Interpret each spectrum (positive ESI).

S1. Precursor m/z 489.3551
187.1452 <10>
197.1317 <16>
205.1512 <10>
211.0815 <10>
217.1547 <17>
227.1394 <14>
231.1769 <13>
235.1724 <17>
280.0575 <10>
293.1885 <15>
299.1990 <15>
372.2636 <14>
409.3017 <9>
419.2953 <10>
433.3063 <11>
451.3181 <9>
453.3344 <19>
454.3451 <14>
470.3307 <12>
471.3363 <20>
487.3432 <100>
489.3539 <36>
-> Ion formula probably C30H49O5+. This scan alone may not settle the call. Retention time: 283 s.

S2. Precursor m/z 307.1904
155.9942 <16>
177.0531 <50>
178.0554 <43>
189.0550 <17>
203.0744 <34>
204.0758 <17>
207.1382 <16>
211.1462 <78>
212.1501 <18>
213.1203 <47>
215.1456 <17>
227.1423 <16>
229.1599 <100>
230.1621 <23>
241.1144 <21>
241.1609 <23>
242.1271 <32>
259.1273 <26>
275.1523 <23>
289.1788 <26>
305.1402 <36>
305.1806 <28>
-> Ion formula probably C18H27O4+. Some main peaks are unassigned, so the spectrum may be mixed. Retention time: 285 s.

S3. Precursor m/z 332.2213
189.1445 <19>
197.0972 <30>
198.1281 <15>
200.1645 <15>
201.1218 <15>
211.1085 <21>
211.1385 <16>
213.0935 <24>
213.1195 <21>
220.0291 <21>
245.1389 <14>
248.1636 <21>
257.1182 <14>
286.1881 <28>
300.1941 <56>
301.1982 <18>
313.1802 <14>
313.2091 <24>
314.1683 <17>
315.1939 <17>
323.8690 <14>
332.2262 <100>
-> Neutral losses: NH3 to 315.1939, CH4O to 300.1941. Retention time: 231 s.

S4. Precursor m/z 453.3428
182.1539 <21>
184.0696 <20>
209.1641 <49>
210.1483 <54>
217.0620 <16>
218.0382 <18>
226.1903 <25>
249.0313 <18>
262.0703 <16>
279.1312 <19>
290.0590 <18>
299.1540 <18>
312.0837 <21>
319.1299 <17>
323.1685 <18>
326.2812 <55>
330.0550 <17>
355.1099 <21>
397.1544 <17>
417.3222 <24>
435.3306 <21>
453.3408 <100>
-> Formula candidates: C24H45N4O4+ (score 0.53, explains 47%). Top candidate: [M+H]+ of C24H44N4O4. If C24H45N4O4+: fragment formulas: 435.3306 C24H43N4O3+, 417.3222 C24H41N4O2+, 226.1903 C12H24N3O+, 210.1483 C12H20NO2+, 209.1641 C12H21N2O+, 182.1539 C11H20NO+. Neutral losses: 2 H2O to 417.3222. Retention time: 197 s.

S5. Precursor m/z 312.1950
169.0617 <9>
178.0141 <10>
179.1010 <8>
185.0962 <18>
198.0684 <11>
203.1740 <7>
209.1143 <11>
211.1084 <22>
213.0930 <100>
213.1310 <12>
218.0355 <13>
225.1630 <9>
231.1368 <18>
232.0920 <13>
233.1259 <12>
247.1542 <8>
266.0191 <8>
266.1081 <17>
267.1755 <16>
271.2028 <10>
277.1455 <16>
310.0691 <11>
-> Ion formula probably C20H26NO2+. Retention time: 236 s.

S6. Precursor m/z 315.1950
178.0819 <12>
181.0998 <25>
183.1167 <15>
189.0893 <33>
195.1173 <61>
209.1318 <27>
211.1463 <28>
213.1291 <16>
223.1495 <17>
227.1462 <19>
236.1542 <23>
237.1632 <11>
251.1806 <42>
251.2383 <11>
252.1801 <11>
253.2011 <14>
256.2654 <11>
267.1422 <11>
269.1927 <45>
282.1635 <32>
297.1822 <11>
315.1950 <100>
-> The ion is C20H27O3+. Retention time: 280 s.

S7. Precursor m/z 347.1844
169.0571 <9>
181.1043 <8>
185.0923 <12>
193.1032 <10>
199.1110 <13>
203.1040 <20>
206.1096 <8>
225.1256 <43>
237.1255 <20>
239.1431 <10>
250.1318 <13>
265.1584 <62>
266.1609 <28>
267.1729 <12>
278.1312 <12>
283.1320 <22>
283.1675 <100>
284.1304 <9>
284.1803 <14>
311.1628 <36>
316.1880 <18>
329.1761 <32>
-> Ion C20H27O5+, likely [M+H]+ of C20H26O5; structure open. Retention time: 221 s.

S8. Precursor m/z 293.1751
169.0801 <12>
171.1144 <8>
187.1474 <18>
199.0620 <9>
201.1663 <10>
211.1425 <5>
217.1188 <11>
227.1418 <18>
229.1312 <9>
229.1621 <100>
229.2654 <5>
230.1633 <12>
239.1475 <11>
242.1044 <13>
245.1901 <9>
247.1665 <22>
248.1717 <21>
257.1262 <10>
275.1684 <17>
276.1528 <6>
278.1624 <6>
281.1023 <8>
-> The ion is C17H25O4+. This scan alone may not settle the call. Some main peaks are unassigned, so the spectrum may be mixed. Retention time: 258 s.

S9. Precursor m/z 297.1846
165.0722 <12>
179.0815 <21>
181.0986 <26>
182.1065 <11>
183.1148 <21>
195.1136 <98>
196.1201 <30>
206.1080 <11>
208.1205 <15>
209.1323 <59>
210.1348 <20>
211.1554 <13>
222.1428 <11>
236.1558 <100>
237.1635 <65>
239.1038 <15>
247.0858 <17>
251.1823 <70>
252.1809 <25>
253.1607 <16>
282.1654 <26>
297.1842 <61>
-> The ion is C20H25O2+. Another ion of the same compound would help confirm this. Retention time: 291 s.

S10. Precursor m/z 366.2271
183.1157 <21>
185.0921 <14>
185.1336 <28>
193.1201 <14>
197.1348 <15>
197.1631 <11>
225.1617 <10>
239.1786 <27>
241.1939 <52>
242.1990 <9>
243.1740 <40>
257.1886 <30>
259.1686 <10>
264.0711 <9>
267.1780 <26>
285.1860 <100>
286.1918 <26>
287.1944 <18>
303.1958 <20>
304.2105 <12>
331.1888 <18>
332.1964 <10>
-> Ion C20H32NO5+, likely [M+NH4]+ of C20H28O5; structure open. Retention time: 294 s.
Assigned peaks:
183.1157 C14H15+
239.1786 C18H23+
241.1939 C18H25+
243.1740 C17H23O+
257.1886 C18H25O+
259.1686 C17H23O2+
285.1860 C19H25O2+
303.1958 C19H27O3+
331.1888 C20H27O4+
332.1964 C20H28O4+•

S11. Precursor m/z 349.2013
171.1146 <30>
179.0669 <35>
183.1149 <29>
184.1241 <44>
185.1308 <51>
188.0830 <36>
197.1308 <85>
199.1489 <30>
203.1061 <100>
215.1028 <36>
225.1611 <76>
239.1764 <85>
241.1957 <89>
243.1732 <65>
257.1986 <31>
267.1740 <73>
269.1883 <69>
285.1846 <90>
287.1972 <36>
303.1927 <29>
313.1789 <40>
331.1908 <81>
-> Ion C20H29O5+, likely [M+H]+ of C20H28O5; structure open. Retention time: 293 s.

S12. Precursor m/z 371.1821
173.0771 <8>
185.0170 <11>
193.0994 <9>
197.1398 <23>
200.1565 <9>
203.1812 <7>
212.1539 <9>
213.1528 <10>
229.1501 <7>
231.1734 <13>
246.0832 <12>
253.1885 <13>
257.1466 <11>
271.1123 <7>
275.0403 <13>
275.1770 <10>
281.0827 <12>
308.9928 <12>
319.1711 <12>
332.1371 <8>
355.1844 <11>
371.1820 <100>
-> Ion formula probably C20H28NaO5+. This scan alone may not settle the call. Some main peaks are unassigned, so the spectrum may be mixed. Retention time: 295 s.

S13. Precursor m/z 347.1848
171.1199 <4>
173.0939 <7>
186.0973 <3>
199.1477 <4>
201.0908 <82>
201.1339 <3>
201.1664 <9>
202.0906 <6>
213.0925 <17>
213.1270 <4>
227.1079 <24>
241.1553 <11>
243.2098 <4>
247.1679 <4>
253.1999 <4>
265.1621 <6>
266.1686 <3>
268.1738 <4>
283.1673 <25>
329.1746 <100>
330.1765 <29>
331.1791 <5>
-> The ion is C20H27O5+. This scan alone may not settle the call. Retention time: 287 s.
Structure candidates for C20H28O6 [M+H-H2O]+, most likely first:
0.30 Effusanin E, C=C1C(=O)C23CC1CC(O)C2C12COC3(O)C(O)C1C(C)(C)CCC2O
0.70 other
Assigned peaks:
201.0908 C13H13O2+
213.1270 C15H17O+
247.1679 C16H23O2+
329.1746 C20H25O4+

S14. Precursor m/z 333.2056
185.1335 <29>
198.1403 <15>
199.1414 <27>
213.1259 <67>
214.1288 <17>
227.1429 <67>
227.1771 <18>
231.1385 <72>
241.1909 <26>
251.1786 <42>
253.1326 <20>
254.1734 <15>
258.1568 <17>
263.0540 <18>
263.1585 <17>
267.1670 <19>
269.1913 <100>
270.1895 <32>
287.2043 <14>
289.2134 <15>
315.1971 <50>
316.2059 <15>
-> The ion is C20H29O4+. Retention time: 312 s.

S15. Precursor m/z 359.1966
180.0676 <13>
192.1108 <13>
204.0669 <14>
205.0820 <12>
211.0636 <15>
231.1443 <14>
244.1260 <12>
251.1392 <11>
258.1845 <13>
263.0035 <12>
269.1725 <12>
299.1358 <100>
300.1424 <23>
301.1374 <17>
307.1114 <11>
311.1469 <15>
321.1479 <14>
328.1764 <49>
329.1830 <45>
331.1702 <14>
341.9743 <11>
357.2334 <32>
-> Ion formula probably C20H27N2O4+. Some main peaks are unassigned, so the spectrum may be mixed. Retention time: 226 s.

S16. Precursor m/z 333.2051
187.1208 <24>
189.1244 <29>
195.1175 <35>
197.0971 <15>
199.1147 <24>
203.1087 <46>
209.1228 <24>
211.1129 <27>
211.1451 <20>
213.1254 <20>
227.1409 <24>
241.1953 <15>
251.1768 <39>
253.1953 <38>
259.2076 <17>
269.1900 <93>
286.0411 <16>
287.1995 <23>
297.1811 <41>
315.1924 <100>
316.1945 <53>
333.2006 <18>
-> The ion is C20H29O4+. Some main peaks are unassigned, so the spectrum may be mixed. Retention time: 295 s.

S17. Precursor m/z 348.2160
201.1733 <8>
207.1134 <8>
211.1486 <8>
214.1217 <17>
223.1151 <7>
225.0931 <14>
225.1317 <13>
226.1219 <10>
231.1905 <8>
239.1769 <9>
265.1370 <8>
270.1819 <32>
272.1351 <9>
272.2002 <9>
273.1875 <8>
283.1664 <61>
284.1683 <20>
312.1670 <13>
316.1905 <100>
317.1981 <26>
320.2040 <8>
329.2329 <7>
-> Ion C20H30NO4+, likely [M+H]+ of C20H29NO4; structure open. Retention time: 218 s.
Assigned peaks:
211.1486 C16H19+
214.1217 C14H16NO+
272.2002 C18H26NO+
316.1905 C19H26NO3+
317.1981 C19H27NO3+•

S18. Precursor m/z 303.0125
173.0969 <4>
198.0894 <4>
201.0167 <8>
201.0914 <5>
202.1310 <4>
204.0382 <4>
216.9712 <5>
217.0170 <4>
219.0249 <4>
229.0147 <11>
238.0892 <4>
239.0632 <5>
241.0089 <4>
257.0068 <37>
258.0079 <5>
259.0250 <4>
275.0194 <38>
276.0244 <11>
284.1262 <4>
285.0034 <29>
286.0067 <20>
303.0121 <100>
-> [M+H]+ of C14H6O8; best candidate, uncertain: Ellagic acid, O=c1oc2c(O)c(O)cc3c(=O)oc4c(O)c(O)cc1c4c23. This scan alone may not settle the call. Retention time: 190 s.
Structure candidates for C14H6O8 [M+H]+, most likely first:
0.51 Ellagic acid, O=c1oc2c(O)c(O)cc3c(=O)oc4c(O)c(O)cc1c4c23
0.04 O=c1oc2c(O)c(O)c(O)c3c(=O)oc4cc(O)cc1c4c23
0.45 other
Assigned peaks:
275.0194 C13H7O7+
303.0121 C14H7O8+ (precursor)

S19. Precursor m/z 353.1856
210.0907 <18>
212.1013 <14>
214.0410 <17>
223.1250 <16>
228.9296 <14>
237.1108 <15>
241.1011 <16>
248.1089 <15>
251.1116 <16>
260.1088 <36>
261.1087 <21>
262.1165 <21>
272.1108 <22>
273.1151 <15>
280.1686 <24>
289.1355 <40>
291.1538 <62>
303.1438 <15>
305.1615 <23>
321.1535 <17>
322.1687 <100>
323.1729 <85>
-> Likely Gelsevirine, C=CC12CN(C)C3C4COC(CC41)C1(C(=O)N(OC)c4ccccc41)C32 (C21H24N2O3, [M+H]+). Retention time: 193 s.

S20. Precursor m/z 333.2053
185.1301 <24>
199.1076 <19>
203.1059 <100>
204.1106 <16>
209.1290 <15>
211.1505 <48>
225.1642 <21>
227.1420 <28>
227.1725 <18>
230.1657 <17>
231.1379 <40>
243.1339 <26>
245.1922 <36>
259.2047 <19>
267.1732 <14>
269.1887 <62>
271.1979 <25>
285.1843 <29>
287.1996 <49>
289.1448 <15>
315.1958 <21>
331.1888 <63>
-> The ion is C20H29O4+. Retention time: 307 s.

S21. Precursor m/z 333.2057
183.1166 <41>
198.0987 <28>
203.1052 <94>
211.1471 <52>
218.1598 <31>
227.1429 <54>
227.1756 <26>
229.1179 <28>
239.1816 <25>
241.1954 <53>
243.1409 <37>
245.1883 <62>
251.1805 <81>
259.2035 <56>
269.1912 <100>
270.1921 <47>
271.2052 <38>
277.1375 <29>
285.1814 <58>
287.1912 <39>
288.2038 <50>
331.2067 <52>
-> Ion C20H29O4+, likely [M+H]+ of C20H28O4; structure open. Retention time: 308 s.

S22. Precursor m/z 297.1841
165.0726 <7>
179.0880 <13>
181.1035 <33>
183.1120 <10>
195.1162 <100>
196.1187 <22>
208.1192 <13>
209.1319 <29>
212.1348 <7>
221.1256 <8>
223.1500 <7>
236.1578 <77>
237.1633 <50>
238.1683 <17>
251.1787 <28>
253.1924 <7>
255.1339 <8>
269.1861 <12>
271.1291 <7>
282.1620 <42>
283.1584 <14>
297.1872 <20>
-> Ion formula probably C20H25O2+. Another ion of the same compound would help confirm this. Retention time: 290 s.
Assigned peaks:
195.1162 C15H15+
209.1319 C16H17+
237.1633 C18H21+
251.1787 C19H23+
282.1620 C19H22O2+•
297.1872 C20H25O2+ (precursor)

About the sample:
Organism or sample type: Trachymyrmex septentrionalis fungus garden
Instrument: maXis
Run details: extract: dichloromethane/methanol; method: C18 reversed phase, ESI, maXis Q-TOF; material: fungus garden
Project: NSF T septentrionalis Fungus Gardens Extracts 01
